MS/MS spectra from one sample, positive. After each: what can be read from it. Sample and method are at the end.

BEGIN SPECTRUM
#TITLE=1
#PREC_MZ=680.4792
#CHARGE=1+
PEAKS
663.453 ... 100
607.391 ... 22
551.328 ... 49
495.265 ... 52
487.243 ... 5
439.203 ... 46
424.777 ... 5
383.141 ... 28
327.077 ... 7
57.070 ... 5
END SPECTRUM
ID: [M+NH4]+ of C42H63O4P, probably Tris(2,4-di-tert-butylphenyl)phosphate, CC(C)(C)c1ccc(OP(=O)(Oc2ccc(C(C)(C)C)cc2C(C)(C)C)Oc2ccc(C(C)(C)C)cc2C(C)(C)C)c(C(C)(C)C)c1. (p = 0.81). RT = 5.7 min.
Candidates for C42H63O4P [M+NH4]+, with the chance of each: Tris(2,4-di-tert-butylphenyl)phosphate, CC(C)(C)c1ccc(OP(=O)(Oc2ccc(C(C)(C)C)cc2C(C)(C)C)Oc2ccc(C(C)(C)C)cc2C(C)(C)C)c(C(C)(C)C)c1, p=0.81; none of these, p=0.19
Annotated peaks: 57.070 = C4H9+ (*C(C)(C)C); 327.077 = C18H16O4P+; 383.141 = C22H24O4P+; 439.203 = C26H32O4P+; 495.265 = C30H40O4P+; 551.328 = C34H48O4P+; 607.391 = C38H56O4P+; 663.453 = C42H64O4P+

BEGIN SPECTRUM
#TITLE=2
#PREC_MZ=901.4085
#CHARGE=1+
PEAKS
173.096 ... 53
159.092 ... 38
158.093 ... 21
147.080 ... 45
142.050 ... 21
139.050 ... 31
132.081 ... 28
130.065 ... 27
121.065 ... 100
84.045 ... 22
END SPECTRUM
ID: C45H57N8O12+; most likely C45H56N8O12 as [M+H]+. No structure assigned. (p = 0.74). RT = 4.0 min.
Annotated peaks: 84.045 = C4H6NO+; 121.065 = C8H9O+; 130.065 = C9H8N+; 132.081 = C9H10N+; 139.050 = C6H7N2O2+; 142.050 = C6H8NO3+; 147.080 = C10H11O+; 158.093 = C6H12N3O2+; 173.096 = C12H13O+

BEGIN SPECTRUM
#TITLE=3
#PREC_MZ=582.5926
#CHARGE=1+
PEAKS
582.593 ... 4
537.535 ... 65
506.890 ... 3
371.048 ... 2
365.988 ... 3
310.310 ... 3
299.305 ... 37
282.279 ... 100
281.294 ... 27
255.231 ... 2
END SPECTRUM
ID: Tentatively N-[2-(hexadecanoylamino)ethyl]octadecanamide, CCCCCCCCCCCCCCCCCC(=O)NCCNC(=O)CCCCCCCCCCCCCCC or a related isomer (C36H72N2O2, [M+NH4]+). (p = 0.63). RT = 7.0 min.
Candidates for C36H72N2O2 [M+NH4]+, with the chance of each: N-[2-(hexadecanoylamino)ethyl]octadecanamide, CCCCCCCCCCCCCCCCCC(=O)NCCNC(=O)CCCCCCCCCCCCCCC, p=0.63; none of these, p=0.37
Annotated peaks: 281.294 = C18H37N2+; 282.279 = C18H36NO+; 299.305 = C18H39N2O+; 537.535 = C34H69N2O2+; 582.593 = C36H76N3O2+ (precursor)

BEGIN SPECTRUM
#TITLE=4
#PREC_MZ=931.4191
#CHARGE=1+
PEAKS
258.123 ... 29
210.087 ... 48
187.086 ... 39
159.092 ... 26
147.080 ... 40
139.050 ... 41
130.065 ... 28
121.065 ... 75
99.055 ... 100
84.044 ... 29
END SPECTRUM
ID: C46H59N8O13+; most likely C46H58N8O13 as [M+H]+. No structure assigned. (p = 0.77). RT = 3.0 min.
Annotated peaks: 84.044 = C4H6NO+; 99.055 = C4H7N2O+; 121.065 = C8H9O+; 130.065 = C9H8N+; 139.050 = C6H7N2O2+; 147.080 = C10H11O+; 187.086 = C11H11N2O+; 210.087 = C9H12N3O3+; 258.123 = C14H16N3O2+

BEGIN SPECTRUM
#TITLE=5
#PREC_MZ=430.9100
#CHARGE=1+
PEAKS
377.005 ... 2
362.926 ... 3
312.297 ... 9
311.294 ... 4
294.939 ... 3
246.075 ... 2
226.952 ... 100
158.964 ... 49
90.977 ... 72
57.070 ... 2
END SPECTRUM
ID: Reads as inorganic or metal-containing ion. (p = 0.80). RT = 6.7 min

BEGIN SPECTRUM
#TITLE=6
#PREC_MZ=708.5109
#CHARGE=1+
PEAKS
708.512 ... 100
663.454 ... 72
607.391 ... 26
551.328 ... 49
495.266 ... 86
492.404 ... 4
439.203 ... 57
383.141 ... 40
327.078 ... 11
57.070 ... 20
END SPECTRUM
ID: Losses from the precursor: C2H7N to 663.454. Small ions: 57.070 C4H9+. RT = 5.6 min

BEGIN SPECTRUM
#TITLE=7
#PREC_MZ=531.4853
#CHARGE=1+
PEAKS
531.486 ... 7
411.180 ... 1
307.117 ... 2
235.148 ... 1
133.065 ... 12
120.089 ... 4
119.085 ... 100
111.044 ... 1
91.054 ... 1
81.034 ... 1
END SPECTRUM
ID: Likely N-[2-(tetradecanoylamino)ethyl]hexadecanamide, CCCCCCCCCCCCCCCC(=O)NCCNC(=O)CCCCCCCCCCCCC or a close isomer (C32H64N2O2, [M+Na]+). Class: Fatty Acyls. Another ion of the same compound would help confirm this. (p = 0.73). RT = 5.6 min.
Annotated peaks: 119.085 = C9H11+; 133.065 = C9H9O+; 531.486 = C32H64N2NaO2+ (precursor)

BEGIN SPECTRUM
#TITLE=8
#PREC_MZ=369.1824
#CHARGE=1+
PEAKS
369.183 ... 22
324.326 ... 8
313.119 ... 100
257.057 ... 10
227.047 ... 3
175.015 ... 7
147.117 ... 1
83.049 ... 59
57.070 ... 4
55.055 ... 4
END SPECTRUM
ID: Ion formula probably C21H25N2O4+. (p = 0.73). RT = 5.1 min.
Annotated peaks: 57.070 = C4H9+; 83.049 = C5H7O+; 257.057 = C13H9N2O4+; 313.119 = C17H17N2O4+; 369.183 = C21H25N2O4+ (precursor)

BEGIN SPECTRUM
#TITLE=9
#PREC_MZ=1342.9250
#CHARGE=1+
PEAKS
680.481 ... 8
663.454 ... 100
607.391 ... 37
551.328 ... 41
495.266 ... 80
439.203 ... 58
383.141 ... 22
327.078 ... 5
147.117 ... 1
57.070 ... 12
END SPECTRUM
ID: Composition C84H130NO8P2+; not identified further. Another ion of the same compound would help confirm this. Much of the strong signal is not assigned to this ion. RT = 5.7 min

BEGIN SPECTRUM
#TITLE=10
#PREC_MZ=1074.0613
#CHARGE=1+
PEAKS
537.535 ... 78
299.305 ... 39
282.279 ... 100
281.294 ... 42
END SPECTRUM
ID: Ion formula probably C68H137N4O4+. (p = 0.84). RT = 7.1 min.
Annotated peaks: 281.294 = C18H37N2+; 282.279 = C18H36NO+; 299.305 = C18H39N2O+

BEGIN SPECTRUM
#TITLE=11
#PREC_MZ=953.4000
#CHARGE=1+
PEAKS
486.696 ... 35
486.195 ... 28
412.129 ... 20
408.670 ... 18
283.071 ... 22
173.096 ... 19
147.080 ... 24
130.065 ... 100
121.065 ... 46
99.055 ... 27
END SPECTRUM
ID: Small ions: 130.065 C9H8N+, 99.055 C4H7N2O+. Possible markers: 130.065 (indole methylene). RT = 4.0 min

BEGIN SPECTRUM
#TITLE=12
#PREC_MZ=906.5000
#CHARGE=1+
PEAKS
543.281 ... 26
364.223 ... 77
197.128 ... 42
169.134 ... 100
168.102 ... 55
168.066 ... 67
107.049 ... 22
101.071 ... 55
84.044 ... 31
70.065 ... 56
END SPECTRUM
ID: Small ions: 101.071 C4H9N2O+, 84.044 C4H6NO+, 70.065 C4H8N+. Possible markers: 84.044 (glutamate or glutamine fragment), 70.065 (proline immonium). RT = 4.1 min

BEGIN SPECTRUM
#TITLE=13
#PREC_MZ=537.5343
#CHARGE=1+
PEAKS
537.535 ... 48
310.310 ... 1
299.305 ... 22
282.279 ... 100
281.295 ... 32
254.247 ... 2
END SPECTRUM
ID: Likely N-[2-(hexadecanoylamino)ethyl]hexadecanamide, CCCCCCCCCCCCCCCC(=O)NCCNC(=O)CCCCCCCCCCCCCCC or a close isomer (C34H68N2O2, [M+H]+). (p = 0.73). RT = 7.6 min.
Candidates for C34H68N2O2 [M+H]+, with the chance of each: N-[2-(hexadecanoylamino)ethyl]hexadecanamide, CCCCCCCCCCCCCCCC(=O)NCCNC(=O)CCCCCCCCCCCCCCC, p=0.73; 2-hexyl-N-[2-(2-hexyldecanoylamino)ethyl]decanamide, CCCCCCCCC(CCCCCC)C(=O)NCCNC(=O)C(CCCCCC)CCCCCCCC, p=0.04; none of these, p=0.23
Annotated peaks: 281.295 = C18H37N2+; 282.279 = C18H36NO+; 299.305 = C18H39N2O+; 537.535 = C34H69N2O2+ (precursor)

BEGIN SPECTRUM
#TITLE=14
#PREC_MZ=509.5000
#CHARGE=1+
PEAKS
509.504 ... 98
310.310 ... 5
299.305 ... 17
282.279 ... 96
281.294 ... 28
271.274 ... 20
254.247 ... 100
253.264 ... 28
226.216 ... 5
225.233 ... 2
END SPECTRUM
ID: Likely N-[2-(tetradecanoylamino)ethyl]hexadecanamide, CCCCCCCCCCCCCCCC(=O)NCCNC(=O)CCCCCCCCCCCCC or a close isomer (C32H64N2O2, [M+H]+). (p = 0.79). RT = 5.6 min.
Candidates for C32H64N2O2 [M+H]+, with the chance of each: N-[2-(tetradecanoylamino)ethyl]hexadecanamide, CCCCCCCCCCCCCCCC(=O)NCCNC(=O)CCCCCCCCCCCCC, p=0.79; none of these, p=0.21
Annotated peaks: 226.216 = C14H28NO+; 253.264 = C16H33N2+; 254.247 = C16H32NO+; 271.274 = C16H35N2O+; 281.294 = C18H37N2+; 282.279 = C18H36NO+; 299.305 = C18H39N2O+; 310.310 = C20H40NO+; 509.504 = C32H65N2O2+ (precursor)

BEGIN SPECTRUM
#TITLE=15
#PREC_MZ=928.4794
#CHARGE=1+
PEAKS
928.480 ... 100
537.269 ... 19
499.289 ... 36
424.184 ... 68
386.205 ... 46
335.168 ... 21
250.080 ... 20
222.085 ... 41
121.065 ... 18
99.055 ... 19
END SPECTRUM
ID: Small ions: 121.065 C8H9O+, 99.055 C4H7N2O+. RT = 4.1 min

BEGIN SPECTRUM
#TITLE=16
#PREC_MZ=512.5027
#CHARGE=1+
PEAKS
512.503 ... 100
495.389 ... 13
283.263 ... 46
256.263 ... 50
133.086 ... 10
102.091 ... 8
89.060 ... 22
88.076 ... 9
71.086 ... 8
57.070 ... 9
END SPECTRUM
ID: Composition C32H66NO3+; not identified further. A better scan would help confirm this. (p = 0.95). RT = 5.5 min.
Annotated peaks: 57.070 = C4H9+; 71.086 = C5H11+; 88.076 = C4H10NO+; 102.091 = C5H12NO+; 256.263 = C16H34NO+; 283.263 = C18H35O2+; 512.503 = C32H66NO3+ (precursor)

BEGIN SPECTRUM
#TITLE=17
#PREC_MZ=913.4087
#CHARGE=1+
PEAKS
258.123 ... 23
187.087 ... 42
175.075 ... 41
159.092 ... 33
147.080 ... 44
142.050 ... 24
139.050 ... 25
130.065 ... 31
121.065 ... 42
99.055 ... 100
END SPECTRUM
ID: Ion formula probably C46H57N8O12+. (p = 0.59). RT = 3.0 min.
Annotated peaks: 99.055 = C4H7N2O+; 121.065 = C8H9O+; 130.065 = C9H8N+; 139.050 = C6H7N2O2+; 142.050 = C6H8NO3+; 147.080 = C10H11O+; 175.075 = C11H11O2+; 187.087 = C11H11N2O+; 258.123 = C14H16N3O2+

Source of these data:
Organism or sample type: Methylobacter tundripaludum
Instrument: Q-Exactive
Preparation in this study: Q-Exactive LC-MS/MS with collision energy 15 or stepped; HPLC fractions of extract re-analysed.
Study: Methylobacter Natural Product Discovery
